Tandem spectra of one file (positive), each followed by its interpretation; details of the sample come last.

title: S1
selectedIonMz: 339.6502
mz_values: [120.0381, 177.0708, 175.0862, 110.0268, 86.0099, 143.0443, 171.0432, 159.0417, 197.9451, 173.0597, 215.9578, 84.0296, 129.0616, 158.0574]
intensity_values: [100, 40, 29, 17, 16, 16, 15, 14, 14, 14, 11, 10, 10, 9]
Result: Formula: undetermined. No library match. RT 1.4 min.

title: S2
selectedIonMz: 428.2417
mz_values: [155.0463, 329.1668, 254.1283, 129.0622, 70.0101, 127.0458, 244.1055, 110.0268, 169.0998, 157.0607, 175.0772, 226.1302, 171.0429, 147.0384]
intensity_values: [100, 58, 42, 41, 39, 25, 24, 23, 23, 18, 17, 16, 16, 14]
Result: Low-mass fragments fit 157.0607 C6H9N2O3+. Formula: undetermined. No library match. RT 2.2 min.

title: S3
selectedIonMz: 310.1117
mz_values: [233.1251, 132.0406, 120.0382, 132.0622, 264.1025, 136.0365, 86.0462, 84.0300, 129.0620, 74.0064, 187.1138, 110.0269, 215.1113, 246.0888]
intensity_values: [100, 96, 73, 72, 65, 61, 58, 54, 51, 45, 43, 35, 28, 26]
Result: Formula: undetermined. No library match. RT 0.5 min.

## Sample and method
MS platform: impact HD
Preparation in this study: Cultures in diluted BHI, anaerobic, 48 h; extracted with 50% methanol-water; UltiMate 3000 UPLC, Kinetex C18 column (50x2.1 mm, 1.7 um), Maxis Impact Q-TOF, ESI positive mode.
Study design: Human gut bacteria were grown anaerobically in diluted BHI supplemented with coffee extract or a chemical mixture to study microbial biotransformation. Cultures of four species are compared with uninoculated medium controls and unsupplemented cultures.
This injection: setting: anaerobic; extract: 50% methanol-water; treatment: coffee extract; medium: diluted BHI; run type: medium control; time: 48 h
Dataset: Human Gut Bacteria Pilot Biotransformation
